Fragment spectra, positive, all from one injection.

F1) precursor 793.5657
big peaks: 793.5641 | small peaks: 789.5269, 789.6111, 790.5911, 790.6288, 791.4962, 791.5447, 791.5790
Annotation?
Tentative composition C40H82NaO13+. This ion alone may not settle the call. Eluted at 457 s.

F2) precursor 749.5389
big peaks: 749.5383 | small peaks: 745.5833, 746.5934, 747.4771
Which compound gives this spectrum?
Tentative composition C38H78NaO12+. This ion alone may not settle the call. Eluted at 458 s.

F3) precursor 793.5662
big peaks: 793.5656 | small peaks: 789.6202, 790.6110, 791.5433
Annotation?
Tentative composition C40H82NaO13+. This ion alone may not settle the call. Eluted at 458 s.
